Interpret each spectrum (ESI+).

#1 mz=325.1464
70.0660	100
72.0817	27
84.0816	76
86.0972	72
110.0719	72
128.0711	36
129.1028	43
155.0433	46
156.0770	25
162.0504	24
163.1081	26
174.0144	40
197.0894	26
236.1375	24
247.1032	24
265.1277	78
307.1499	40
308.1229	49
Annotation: Small ions: 110.0719 C5H8N3+, 86.0972 C5H12N+, 84.0816 C5H10N+, 72.0817 C4H10N+. Retention 0.7 min.

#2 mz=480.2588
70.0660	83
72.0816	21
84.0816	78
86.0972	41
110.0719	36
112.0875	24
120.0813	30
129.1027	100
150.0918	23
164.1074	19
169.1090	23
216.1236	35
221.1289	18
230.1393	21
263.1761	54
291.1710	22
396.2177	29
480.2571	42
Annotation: Small ions: 169.1090 C7H13N4O+, 164.1074 C10H14NO+, 150.0918 C9H12NO+, 129.1027 C6H13N2O+, 120.0813 C8H10N+, 112.0875 C5H10N3+, 110.0719 C5H8N3+, 86.0972 C5H12N+, 84.0816 C5H10N+, 72.0816 C4H10N+, 70.0660 C4H8N+. Retention 1.1 min.

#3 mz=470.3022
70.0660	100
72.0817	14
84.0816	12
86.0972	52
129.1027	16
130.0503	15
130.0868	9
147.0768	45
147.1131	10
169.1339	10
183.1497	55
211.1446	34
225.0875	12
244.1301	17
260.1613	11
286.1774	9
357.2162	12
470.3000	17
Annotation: Small ions: 169.1339 C9H17N2O+, 147.1131 C6H15N2O2+, 147.0768 C5H11N2O3+, 130.0868 C6H12NO2+, 130.0503 C5H8NO3+, 129.1027 C6H13N2O+, 86.0972 C5H12N+, 84.0816 C5H10N+, 72.0817 C4H10N+, 70.0660 C4H8N+. Ranked ion formulas (unconfirmed): C27H40N3O4+ (score 0.41, explains 96%). Retention 2.2 min.

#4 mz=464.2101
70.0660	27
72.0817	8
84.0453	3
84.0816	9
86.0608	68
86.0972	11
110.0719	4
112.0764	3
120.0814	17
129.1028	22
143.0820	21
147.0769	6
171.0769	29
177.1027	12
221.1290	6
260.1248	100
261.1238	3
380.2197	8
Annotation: Small ions: 171.0769 C7H11N2O3+, 147.0769 C5H11N2O3+, 143.0820 C6H11N2O2+, 129.1028 C6H13N2O+, 120.0814 C8H10N+, 86.0972 C5H12N+, 86.0608 C4H8NO+, 84.0816 C5H10N+, 72.0817 C4H10N+, 70.0660 C4H8N+. Retention 2.8 min.

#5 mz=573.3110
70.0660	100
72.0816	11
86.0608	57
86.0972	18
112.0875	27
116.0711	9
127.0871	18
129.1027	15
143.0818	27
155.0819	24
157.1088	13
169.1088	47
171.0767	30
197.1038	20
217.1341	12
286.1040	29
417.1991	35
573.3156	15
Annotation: Small ions: 171.0767 C7H11N2O3+, 169.1088 C7H13N4O+, 157.1088 C6H13N4O+, 155.0819 C7H11N2O2+, 143.0818 C6H11N2O2+, 129.1027 C6H13N2O+, 127.0871 C6H11N2O+, 116.0711 C5H10NO2+, 112.0875 C5H10N3+, 86.0972 C5H12N+, 86.0608 C4H8NO+, 72.0816 C4H10N+, 70.0660 C4H8N+. Ranked ion formulas (unconfirmed): C21H45N6O12+ (score 0.21, explains 100%). Retention 3.0 min.

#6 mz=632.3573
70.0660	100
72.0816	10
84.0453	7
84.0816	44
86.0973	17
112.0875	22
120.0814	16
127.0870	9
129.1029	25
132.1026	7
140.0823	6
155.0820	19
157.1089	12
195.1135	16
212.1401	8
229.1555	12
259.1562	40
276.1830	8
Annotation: Small ions: 157.1089 C6H13N4O+, 155.0820 C7H11N2O2+, 140.0823 C6H10N3O+, 132.1026 C6H14NO2+, 129.1029 C6H13N2O+, 127.0870 C6H11N2O+, 120.0814 C8H10N+, 112.0875 C5H10N3+, 86.0973 C5H12N+, 84.0816 C5H10N+, 84.0453 C4H6NO+, 72.0816 C4H10N+. Retention 3.4 min.

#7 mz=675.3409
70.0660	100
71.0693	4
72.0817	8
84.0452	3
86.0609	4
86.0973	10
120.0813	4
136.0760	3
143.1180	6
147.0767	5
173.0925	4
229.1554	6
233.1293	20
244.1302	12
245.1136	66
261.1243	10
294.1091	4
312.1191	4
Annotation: Small ions: 147.0767 C5H11N2O3+, 86.0973 C5H12N+. Retention 3.8 min.

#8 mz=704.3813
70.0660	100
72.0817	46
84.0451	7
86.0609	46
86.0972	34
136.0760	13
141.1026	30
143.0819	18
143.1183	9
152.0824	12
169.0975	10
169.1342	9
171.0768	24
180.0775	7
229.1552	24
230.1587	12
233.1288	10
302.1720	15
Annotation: Small ions: 171.0768 C7H11N2O3+, 169.1342 C9H17N2O+, 169.0975 C8H13N2O2+, 152.0824 C7H10N3O+, 143.1183 C7H15N2O+, 143.0819 C6H11N2O2+, 141.1026 C7H13N2O+, 136.0760 C8H10NO+, 86.0972 C5H12N+, 86.0609 C4H8NO+, 84.0451 C4H6NO+, 72.0817 C4H10N+, 70.0660 C4H8N+. Retention 3.9 min.

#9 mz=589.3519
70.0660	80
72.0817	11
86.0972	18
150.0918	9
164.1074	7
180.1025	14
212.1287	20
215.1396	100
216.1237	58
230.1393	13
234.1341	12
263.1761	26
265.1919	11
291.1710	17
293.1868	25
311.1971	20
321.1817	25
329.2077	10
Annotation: Small ions: 164.1074 C10H14NO+, 150.0918 C9H12NO+, 86.0972 C5H12N+, 72.0817 C4H10N+, 70.0660 C4H8N+. Ranked ion formulas (unconfirmed): C32H49N2O8+ (score 0.08, explains 100%). Retention 3.9 min.

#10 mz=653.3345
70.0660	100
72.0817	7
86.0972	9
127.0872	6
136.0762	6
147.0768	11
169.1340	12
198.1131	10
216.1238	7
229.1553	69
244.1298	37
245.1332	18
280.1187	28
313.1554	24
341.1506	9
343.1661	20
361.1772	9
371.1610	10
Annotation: Small ions: 169.1340 C9H17N2O+, 147.0768 C5H11N2O3+, 136.0762 C8H10NO+, 127.0872 C6H11N2O+, 86.0972 C5H12N+, 72.0817 C4H10N+, 70.0660 C4H8N+. Retention 4.3 min.

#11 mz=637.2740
56.0504	7 C3H6N+
70.0660	89 C4H8N+
72.0817	5 C4H10N+
84.0815	5 C5H10N+
86.0971	8 C5H12N+
104.0536	5 C4H10NS+
110.0718	5 C5H8N3+
136.0761	5 C8H10NO+
171.0772	5 C7H11N2O3+
196.0612	5 C9H10NO4+
229.1552	100 C11H21N2O3+
249.0876	5 C12H13N2O4+
279.0995	5 C13H15N2O5+
297.0891	10
325.0853	5
327.1014	10
345.1124	7
355.0960	8 C15H19N2O6S+
Annotation: Best ion formula, uncertain: C26H45N4O12S+. Likely class: Carboxylic acids and derivatives. Retention 4.4 min.

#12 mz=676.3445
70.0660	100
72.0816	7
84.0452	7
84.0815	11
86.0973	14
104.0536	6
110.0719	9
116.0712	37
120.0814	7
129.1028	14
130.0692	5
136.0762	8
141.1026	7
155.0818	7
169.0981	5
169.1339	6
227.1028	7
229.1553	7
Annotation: Small ions: 169.1339 C9H17N2O+, 169.0981 C8H13N2O2+, 155.0818 C7H11N2O2+, 141.1026 C7H13N2O+, 136.0762 C8H10NO+, 129.1028 C6H13N2O+, 120.0814 C8H10N+, 116.0712 C5H10NO2+, 110.0719 C5H8N3+, 86.0973 C5H12N+, 84.0815 C5H10N+, 84.0452 C4H6NO+, 72.0816 C4H10N+, 70.0660 C4H8N+. Retention 4.5 min.

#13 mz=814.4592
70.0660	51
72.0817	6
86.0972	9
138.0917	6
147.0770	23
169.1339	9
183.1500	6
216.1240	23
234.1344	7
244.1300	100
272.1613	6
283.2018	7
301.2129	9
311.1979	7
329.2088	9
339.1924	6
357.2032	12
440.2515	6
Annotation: Small ions: 169.1339 C9H17N2O+, 147.0770 C5H11N2O3+, 138.0917 C8H12NO+, 86.0972 C5H12N+, 72.0817 C4H10N+, 70.0660 C4H8N+. Retention 4.7 min.

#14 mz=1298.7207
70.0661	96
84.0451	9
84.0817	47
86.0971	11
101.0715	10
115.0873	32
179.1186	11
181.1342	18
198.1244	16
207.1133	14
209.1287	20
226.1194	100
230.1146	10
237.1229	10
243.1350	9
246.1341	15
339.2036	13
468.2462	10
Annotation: Small ions: 115.0873 C5H11N2O+, 101.0715 C4H9N2O+, 86.0971 C5H12N+, 84.0451 C4H6NO+. Retention 4.8 min.

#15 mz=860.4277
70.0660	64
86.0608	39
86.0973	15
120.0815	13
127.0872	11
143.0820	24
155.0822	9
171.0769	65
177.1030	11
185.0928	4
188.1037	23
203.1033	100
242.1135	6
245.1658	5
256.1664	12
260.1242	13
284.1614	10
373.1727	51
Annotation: Small ions: 171.0769 C7H11N2O3+, 155.0822 C7H11N2O2+, 143.0820 C6H11N2O2+, 127.0872 C6H11N2O+, 120.0815 C8H10N+, 86.0973 C5H12N+, 86.0608 C4H8NO+. Retention 4.8 min.

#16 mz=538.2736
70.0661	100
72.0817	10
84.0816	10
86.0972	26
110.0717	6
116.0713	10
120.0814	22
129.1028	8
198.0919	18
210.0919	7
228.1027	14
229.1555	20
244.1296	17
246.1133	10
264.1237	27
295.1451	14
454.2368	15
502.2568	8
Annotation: Small ions: 129.1028 C6H13N2O+, 120.0814 C8H10N+, 116.0713 C5H10NO2+, 110.0717 C5H8N3+, 86.0972 C5H12N+, 84.0816 C5H10N+. Retention 4.8 min.

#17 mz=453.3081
70.0660	72 C4H8N+
86.0973	11 C5H12N+
98.0971	11 C6H12N+
116.0713	5 C5H10NO2+
120.0812	7 C8H10N+
154.1595	39 C10H20N+
155.1185	7 C8H15N2O+
169.1339	5 C9H17N2O+
176.1079	5 C11H14NO+
188.0711	6 C11H10NO2+
195.1497	36 C11H19N2O+
205.0977	3
211.1811	51 C12H23N2O+
215.1396	100 C10H19N2O3+
223.1449	11 C12H19N2O2+
239.1760	44 C13H23N2O2+
340.2242	28 C17H30N3O4+
453.3093	9 C23H41N4O5+ precursor
Annotation: Ion C23H41N4O5+, likely [M+H]+ of C23H40N4O5; structure open. Retention 5.3 min.

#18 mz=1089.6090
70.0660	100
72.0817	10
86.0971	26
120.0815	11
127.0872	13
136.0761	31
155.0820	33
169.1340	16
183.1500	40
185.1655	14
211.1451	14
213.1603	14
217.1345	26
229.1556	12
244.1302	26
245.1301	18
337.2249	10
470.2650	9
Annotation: Small ions: 169.1340 C9H17N2O+, 155.0820 C7H11N2O2+, 136.0761 C8H10NO+, 127.0872 C6H11N2O+, 120.0815 C8H10N+, 86.0971 C5H12N+, 70.0660 C4H8N+. Retention 6.3 min.

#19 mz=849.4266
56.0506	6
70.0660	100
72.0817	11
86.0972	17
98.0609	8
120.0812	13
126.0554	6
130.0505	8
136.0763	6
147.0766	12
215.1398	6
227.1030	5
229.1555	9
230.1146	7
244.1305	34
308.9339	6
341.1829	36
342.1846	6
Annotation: Small ions: 147.0766 C5H11N2O3+, 136.0763 C8H10NO+, 130.0505 C5H8NO3+, 126.0554 C6H8NO2+, 120.0812 C8H10N+, 98.0609 C5H8NO+, 86.0972 C5H12N+, 70.0660 C4H8N+. Retention 6.4 min.

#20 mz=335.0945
79.0218	4 C2H7OS+
79.1108	3
86.0973	7
95.0498	5 C6H7O+
107.0497	12 C7H7O+
120.0811	8
123.0446	53 C7H7O2+
132.1023	3
135.0444	9 C8H7O2+
137.0235	10 C7H5O3+
163.0395	29 C9H7O3+
166.0866	3
234.1483	5
257.0812	88 C15H13O4+
276.0551	100
285.0612	8
313.0383	6
320.2182	4
Annotation: Best ion formula, uncertain: C17H19O5S+. Retention 6.8 min.
Chance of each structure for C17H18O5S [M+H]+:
- OCCSC1c2ccc(O)cc2OC(c2ccc(O)cc2)C1O (in silico), p=0.16
- other, p=0.84

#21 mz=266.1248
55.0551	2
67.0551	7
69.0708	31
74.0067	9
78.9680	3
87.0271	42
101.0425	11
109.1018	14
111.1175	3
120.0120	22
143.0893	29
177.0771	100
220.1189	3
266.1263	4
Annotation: Small ions: 69.0708 C5H9+, 67.0551 C5H7+. Ranked ion formulas (unconfirmed): C11H24NO2S2+ (score 0.27, explains 90%). Retention 8.0 min.

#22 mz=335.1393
70.0297	4
91.0549	13 C7H7+
103.0551	4
105.0710	5 C8H9+
172.1006	7
182.0845	20 C12H10N2+•
230.0699	5
230.0982	8 C17H12N+
244.1130	13 C18H14N+
245.1075	22 C17H13N2+
248.1086	5 C17H14NO+
256.1119	22 C19H14N+
258.1166	4
271.1247	7 C19H15N2+
273.1393	36 C19H17N2+
299.1198	7 C20H15N2O+
317.1294	100 C20H17N2O2+
335.1405	18 C20H19N2O3+ precursor
Annotation: Ion C20H19N2O3+, likely [M+H]+ of C20H18N2O3; structure open. Retention 8.4 min.

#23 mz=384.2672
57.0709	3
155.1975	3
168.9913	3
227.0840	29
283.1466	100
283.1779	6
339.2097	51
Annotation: Mass differences fit C2H7N to 339.2097. Ranked ion formulas (unconfirmed): C21H39NO3P+ (score 0.13, explains 75%). Retention 11.3 min.

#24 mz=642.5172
51.0087	6 H3O3+
70.0347	7
89.0605	100 C4H9O2+
133.0862	78 C6H13O3+
160.9533	8
164.1631	7
177.1127	14 C8H17O4+
322.8618	8
386.8147	7
415.2549	11 C18H39O10+
491.1089	7
Annotation: Ion C33H72NO10+, likely [M+NH4]+ of C33H68O10; structure open. Retention 11.6 min.
Chance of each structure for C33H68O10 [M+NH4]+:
- CCCCCCCCCCCCCCCOCCOCCOCCOCCOCCOCCOCCOCCOCCO, p=0.46
- CCCCCCCCCCCCCC(C)OCCOCCOCCOCCOCCOCCOCCOCCOCCO (in silico), p=0.03
- other, p=0.51

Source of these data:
Mass spectrometer: Q Exactive
Preparation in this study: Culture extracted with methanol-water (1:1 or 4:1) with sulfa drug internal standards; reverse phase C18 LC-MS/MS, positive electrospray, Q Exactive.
Run details: run type: medium control; extract: methanol-water 4:1; time: 24 h; method: C18 reverse phase, positive ESI, Q Exactive; treatment: chemical mixture added
Study: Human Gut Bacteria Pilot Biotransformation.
Tags: biotransformation, hamburger
